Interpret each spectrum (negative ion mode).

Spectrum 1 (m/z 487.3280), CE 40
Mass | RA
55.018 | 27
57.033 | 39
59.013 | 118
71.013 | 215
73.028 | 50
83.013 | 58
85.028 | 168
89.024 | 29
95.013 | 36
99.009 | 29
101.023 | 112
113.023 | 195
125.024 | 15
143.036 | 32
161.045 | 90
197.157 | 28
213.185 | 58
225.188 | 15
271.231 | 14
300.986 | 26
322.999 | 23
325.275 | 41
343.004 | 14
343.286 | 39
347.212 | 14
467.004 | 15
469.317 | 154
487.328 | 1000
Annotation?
No annotation. RT 363 s.

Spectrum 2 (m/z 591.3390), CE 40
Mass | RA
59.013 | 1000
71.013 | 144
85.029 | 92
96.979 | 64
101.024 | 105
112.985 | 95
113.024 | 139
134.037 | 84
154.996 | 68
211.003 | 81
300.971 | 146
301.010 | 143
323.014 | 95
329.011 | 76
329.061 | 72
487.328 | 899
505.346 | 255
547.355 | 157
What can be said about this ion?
Composition C29H51O12-; not identified further. This ion alone may not settle the call. RT 361 s.

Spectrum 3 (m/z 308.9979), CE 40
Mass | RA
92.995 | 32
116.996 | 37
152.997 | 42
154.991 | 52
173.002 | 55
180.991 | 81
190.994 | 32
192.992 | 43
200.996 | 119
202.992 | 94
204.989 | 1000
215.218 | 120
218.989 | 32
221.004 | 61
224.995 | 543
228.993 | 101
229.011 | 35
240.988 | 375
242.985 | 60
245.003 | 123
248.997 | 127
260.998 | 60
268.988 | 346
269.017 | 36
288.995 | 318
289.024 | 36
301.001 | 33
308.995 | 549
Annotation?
Best ion formula, uncertain: C7H5F7NaO4-. This ion alone may not settle the call. RT 361 s.

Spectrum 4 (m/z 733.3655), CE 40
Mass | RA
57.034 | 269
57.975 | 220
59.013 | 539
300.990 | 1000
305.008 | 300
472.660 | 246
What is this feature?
Candidate ion formulas, none certain: C46H54O6P- 0.17. RT 365 s.

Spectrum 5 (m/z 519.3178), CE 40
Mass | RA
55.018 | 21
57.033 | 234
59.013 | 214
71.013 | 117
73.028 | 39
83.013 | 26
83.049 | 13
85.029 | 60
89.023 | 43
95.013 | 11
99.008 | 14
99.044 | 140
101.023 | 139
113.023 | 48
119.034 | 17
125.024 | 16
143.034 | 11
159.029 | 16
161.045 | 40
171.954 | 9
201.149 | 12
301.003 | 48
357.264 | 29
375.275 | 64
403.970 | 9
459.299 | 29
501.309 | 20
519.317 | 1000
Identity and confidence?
Composition C26H47O10-; not identified further. A better scan would help confirm this. RT 362 s.

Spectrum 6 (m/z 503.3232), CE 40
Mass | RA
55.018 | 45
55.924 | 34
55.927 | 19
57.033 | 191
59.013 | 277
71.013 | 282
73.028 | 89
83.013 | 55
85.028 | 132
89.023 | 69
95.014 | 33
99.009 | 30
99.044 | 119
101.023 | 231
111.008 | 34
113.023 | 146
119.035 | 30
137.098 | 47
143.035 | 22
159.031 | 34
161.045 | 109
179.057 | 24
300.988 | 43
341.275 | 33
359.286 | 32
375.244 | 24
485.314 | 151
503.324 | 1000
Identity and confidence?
Not annotated. RT 364 s.

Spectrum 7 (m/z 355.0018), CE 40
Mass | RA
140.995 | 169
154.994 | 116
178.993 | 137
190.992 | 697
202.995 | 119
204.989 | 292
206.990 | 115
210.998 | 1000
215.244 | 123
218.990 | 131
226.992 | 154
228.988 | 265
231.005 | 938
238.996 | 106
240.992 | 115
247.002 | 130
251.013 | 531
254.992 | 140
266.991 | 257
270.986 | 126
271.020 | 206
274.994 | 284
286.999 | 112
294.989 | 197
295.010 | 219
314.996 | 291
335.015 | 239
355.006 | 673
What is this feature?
Likely cobalt adduct ion: CoC9H16N2O7S-. The spectrum may be mixed. RT 361 s.

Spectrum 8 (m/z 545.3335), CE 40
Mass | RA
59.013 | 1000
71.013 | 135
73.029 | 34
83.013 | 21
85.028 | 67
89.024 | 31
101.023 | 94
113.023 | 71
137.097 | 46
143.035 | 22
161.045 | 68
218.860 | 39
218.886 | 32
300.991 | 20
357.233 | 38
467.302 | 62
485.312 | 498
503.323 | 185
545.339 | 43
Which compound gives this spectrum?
Best ion formula, uncertain: C28H49O10-. A better scan would help confirm this. RT 363 s.

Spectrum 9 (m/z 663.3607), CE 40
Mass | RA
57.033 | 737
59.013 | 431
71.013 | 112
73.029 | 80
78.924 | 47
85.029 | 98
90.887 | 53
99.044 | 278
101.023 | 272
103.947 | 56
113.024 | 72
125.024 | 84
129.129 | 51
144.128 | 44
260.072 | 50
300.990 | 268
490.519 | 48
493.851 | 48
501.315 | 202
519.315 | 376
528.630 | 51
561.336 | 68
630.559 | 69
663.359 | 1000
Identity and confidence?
Not annotated. RT 363 s.

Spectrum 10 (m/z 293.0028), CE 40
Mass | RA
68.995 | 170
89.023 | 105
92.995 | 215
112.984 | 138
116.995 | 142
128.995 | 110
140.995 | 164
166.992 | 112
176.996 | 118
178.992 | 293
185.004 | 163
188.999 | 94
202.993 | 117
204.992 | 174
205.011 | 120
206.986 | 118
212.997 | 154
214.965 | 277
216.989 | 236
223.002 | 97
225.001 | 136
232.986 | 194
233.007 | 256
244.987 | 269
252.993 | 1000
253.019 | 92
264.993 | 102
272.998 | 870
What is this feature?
Likely metal adduct ion. The spectrum may be mixed. RT 365 s.

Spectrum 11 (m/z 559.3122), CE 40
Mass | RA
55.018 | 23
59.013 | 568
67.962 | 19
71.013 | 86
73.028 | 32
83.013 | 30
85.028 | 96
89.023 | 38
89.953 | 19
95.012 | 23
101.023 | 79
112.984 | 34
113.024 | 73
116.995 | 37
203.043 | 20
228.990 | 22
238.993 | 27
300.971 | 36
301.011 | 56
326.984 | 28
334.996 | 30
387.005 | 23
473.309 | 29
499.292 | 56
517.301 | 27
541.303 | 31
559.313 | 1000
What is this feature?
Unknown. RT 363 s.

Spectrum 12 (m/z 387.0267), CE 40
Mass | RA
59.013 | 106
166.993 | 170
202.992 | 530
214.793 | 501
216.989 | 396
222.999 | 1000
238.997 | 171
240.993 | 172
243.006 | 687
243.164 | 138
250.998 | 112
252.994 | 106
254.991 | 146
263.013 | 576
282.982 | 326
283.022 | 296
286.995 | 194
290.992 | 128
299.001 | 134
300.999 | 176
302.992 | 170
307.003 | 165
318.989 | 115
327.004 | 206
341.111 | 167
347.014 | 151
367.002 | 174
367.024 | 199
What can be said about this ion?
Likely metal adduct ion. The spectrum may be mixed. RT 364 s.

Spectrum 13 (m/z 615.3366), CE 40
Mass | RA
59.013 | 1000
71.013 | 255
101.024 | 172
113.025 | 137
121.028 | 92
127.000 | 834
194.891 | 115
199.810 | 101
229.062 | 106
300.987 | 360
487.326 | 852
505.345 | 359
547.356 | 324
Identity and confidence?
Best ion formula, uncertain: C29H52NaO12-. This ion alone may not settle the call. RT 362 s.

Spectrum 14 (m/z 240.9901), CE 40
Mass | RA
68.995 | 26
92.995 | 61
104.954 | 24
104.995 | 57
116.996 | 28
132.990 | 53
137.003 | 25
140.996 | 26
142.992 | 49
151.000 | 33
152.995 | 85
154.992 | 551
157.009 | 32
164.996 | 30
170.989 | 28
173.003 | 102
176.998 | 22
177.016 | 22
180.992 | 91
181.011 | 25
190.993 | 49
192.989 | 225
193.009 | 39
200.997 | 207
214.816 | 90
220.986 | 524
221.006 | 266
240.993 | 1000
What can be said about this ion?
Peaks explained: 220.986 C8HF4O3-, 154.992 C5F5-, 142.992 C4F5-, 132.990 C5F3O-, 104.995 C4F3-, 92.995 C3F3-. Best ion formula, uncertain: C8H2F5O3-. RT 364 s.

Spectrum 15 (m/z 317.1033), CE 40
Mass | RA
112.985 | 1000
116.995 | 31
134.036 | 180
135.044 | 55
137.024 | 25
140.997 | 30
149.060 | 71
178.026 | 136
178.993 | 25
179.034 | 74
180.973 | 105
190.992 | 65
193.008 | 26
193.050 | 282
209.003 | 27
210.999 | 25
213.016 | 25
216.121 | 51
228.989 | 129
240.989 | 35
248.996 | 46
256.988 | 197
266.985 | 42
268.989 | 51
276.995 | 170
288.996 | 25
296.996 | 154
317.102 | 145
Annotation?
Peaks explained: 193.050 C10H9O4-, 179.034 C9H7O4-, 149.060 C9H9O2-, 135.044 C8H7O2-. Best ion formula, uncertain: C17H17O6-. Some main peaks are unassigned, so the spectrum may be mixed. The spectrum may be mixed. RT 364 s.

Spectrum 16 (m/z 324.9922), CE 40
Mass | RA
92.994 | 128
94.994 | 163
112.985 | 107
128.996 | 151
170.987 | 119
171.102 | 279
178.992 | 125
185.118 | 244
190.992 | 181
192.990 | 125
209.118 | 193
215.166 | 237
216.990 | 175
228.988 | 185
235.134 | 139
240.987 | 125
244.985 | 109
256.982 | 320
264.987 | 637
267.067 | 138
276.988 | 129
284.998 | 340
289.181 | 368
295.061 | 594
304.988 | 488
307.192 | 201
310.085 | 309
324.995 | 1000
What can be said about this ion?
No annotation. The spectrum may be mixed. RT 365 s.

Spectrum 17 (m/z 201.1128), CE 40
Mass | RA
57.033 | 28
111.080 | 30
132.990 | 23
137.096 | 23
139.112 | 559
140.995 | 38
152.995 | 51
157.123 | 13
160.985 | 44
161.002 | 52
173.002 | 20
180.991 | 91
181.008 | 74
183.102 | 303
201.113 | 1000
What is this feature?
Precursor loses H2O to 183.102. Best ion formula, uncertain: C10H17O4-. This spectrum alone may not be enough to confirm it. RT 363 s.
Candidates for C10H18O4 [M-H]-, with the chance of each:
- Sebacic acid, O=C(O)CCCCCCCCC(=O)O (21%)
- 3,4-dimethyloctanedioic acid, CC(CCCC(=O)O)C(C)CC(=O)O (5%)
- none of these (74%)

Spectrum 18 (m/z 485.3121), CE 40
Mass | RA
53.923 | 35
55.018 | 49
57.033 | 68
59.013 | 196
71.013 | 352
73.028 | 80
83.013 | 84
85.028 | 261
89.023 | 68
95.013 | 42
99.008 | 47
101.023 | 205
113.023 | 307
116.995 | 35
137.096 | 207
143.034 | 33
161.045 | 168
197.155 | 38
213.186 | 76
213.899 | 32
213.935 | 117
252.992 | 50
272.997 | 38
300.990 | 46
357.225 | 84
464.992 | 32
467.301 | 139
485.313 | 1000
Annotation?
No annotation. The spectrum may be mixed. RT 363 s.

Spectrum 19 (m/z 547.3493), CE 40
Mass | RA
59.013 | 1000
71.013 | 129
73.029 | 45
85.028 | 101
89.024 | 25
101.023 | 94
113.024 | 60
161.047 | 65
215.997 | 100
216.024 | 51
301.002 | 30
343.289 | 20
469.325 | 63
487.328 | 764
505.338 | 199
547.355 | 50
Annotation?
Best ion formula, uncertain: C28H51O10-. This ion alone may not settle the call. RT 362 s.

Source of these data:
Sample origin: Triticum aestivum
Instrument: Thermo Q Exactive HF-X Orbitrap
Preparation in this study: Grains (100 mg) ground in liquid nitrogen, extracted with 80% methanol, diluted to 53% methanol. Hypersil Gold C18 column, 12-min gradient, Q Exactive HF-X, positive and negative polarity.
Strain: Zhoumai 22
Extract: 80% methanol
Method: negative polarity, C18
Material: grain
Sample: cultivar: ZM22
Project: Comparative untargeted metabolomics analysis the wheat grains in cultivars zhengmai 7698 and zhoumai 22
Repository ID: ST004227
